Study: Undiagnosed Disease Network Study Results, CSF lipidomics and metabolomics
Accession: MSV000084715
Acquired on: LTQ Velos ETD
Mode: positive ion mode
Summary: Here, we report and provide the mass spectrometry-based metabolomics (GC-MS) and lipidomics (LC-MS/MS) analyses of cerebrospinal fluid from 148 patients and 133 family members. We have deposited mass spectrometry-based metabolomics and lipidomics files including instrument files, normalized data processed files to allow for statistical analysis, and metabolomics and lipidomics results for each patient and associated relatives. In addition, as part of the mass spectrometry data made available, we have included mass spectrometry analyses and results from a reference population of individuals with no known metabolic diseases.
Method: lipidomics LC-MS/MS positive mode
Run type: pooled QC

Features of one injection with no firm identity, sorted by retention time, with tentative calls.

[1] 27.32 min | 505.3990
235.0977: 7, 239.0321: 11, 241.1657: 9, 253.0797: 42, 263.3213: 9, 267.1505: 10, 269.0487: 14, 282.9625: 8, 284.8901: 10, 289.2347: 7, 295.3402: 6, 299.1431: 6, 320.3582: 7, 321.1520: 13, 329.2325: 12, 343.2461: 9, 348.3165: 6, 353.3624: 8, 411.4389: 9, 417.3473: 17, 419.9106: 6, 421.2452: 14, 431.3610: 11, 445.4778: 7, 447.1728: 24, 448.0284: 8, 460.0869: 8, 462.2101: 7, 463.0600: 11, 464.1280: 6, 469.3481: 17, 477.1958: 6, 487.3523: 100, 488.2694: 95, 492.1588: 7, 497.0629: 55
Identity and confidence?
Ion formula probably C30H53N2O4+. This scan alone may not settle the call.

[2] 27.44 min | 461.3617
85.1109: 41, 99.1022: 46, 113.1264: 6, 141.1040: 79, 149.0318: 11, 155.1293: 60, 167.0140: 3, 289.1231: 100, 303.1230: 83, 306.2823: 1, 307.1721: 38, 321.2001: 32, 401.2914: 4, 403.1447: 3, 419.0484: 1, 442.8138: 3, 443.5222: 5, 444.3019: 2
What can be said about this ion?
The ion is C29H49O4+. This scan alone may not settle the call. Some main peaks are unassigned, so the spectrum may be mixed.

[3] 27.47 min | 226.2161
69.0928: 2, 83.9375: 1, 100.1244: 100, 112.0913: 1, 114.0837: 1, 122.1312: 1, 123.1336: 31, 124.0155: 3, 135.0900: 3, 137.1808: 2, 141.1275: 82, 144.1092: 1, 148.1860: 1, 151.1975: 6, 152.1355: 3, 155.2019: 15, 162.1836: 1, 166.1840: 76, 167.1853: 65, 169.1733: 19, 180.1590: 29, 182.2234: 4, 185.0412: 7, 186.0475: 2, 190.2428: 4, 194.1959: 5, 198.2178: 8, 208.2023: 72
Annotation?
Ion formula probably C14H28NO+.

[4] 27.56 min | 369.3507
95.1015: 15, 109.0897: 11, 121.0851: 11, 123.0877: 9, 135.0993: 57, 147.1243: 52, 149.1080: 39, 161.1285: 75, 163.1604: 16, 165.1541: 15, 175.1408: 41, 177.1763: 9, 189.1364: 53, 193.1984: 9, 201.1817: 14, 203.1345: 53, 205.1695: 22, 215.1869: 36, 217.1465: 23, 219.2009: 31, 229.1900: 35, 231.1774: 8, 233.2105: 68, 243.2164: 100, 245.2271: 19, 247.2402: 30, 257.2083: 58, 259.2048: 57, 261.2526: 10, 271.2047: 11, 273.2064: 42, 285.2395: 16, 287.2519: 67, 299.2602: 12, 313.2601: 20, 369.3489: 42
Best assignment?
Ion formula probably C27H45+. This scan alone may not settle the call. Some main peaks are unassigned, so the spectrum may be mixed.

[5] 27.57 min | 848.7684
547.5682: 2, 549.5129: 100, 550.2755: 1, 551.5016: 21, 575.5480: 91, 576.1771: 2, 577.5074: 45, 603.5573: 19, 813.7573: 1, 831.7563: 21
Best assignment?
Ion formula probably C53H102NO6+. Estimated probability 0.75.
Peaks: 603.5573 C36H75O6+ | 577.5074 C36H67NO4+• | 551.5016 C35H67O4+

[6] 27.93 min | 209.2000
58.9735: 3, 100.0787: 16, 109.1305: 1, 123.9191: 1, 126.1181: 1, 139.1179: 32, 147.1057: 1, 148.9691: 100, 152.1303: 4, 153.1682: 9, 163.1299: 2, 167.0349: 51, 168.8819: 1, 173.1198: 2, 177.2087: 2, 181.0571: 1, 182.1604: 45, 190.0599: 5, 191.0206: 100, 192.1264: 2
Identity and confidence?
Ion formula probably C13H25N2+. This scan alone may not settle the call. Some main peaks are unassigned, so the spectrum may be mixed.

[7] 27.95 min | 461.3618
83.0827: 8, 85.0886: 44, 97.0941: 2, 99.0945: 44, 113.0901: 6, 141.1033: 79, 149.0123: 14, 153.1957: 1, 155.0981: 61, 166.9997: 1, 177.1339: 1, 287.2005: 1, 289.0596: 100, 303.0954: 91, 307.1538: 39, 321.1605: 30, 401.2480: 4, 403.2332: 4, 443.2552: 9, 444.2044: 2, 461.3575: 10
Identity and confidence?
Ion formula probably C29H49O4+. Another ion of the same compound would help confirm this. Some main peaks are unassigned, so the spectrum may be mixed.

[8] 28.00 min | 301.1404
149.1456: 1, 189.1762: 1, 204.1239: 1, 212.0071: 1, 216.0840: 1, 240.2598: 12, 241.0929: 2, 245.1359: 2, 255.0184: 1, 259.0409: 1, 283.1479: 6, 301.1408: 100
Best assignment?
The ion is C16H22NaO4+. Another ion of the same compound would help confirm this.

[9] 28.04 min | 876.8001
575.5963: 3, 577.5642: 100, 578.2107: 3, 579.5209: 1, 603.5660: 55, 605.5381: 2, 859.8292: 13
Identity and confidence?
The ion is C55H106NO6+. This scan alone may not settle the call.

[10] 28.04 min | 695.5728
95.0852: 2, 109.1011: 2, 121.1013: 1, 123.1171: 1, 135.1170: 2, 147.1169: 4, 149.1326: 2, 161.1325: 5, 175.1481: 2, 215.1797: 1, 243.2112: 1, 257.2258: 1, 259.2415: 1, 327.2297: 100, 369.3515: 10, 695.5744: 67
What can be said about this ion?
Probably CE 20:4, C47H76O2, as [M+Na]+. Estimated probability 0.80.
Peaks: 695.5744 C47H76NaO2+ (precursor) | 369.3515 C27H45+ | 327.2297 C20H32NaO2+ | 161.1325 C12H17+ | 147.1169 C11H15+

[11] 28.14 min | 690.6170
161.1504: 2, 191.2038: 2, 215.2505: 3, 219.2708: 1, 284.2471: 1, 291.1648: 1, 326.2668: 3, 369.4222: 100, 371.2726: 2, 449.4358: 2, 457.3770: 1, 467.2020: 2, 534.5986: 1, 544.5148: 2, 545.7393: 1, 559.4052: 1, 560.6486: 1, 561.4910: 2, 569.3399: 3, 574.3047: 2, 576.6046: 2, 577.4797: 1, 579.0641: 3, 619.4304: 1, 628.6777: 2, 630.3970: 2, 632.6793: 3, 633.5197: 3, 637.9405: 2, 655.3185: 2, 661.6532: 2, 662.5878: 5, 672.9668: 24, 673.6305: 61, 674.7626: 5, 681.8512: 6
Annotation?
Ion formula probably C47H80NO2+. This scan alone may not settle the call. Some main peaks are unassigned, so the spectrum may be mixed.

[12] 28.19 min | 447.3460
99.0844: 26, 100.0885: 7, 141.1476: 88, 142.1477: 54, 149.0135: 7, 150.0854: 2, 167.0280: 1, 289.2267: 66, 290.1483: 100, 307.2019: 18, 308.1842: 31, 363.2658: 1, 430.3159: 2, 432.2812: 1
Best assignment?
Ion formula probably C28H47O4+. This scan alone may not settle the call. Some main peaks are unassigned, so the spectrum may be mixed.

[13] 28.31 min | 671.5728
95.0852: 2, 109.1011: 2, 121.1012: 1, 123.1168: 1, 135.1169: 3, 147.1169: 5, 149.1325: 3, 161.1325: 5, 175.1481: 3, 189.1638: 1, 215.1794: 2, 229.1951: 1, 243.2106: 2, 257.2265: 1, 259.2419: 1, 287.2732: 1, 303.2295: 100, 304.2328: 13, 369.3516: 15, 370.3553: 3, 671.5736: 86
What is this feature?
A weak lead: CE 18:2, C45H76O2, [M+Na]+. Estimated probability 0.58.
Peaks: 671.5736 C45H76NaO2+ (precursor) | 369.3516 C27H45+ | 303.2295 C18H32NaO2+ | 161.1325 C12H17+ | 147.1169 C11H15+

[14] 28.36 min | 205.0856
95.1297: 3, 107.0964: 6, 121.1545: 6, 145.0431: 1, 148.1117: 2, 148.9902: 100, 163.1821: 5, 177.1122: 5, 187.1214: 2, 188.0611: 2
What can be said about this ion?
The ion is C12H13O3+. This scan alone may not settle the call. Some main peaks are unassigned, so the spectrum may be mixed.

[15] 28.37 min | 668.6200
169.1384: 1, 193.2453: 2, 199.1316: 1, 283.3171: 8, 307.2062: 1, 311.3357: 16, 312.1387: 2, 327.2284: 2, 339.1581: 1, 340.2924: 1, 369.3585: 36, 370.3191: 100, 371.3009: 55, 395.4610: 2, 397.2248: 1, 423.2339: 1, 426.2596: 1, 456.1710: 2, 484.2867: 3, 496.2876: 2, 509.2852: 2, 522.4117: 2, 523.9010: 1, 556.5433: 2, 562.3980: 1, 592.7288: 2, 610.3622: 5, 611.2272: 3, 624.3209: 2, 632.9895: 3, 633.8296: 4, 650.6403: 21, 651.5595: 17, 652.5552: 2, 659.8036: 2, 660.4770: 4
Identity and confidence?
Ion formula probably C41H82NO5+. This scan alone may not settle the call.

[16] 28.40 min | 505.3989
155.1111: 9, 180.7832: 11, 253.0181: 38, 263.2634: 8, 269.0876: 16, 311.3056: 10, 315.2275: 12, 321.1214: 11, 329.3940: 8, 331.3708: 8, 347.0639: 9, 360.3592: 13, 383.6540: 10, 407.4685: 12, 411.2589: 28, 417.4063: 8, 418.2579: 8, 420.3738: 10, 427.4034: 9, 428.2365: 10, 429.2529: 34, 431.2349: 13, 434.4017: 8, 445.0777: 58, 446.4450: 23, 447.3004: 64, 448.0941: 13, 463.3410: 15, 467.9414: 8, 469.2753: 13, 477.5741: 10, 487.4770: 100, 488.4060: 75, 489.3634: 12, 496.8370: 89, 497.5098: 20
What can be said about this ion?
Ion formula probably C30H53N2O4+. This scan alone may not settle the call. Some main peaks are unassigned, so the spectrum may be mixed.
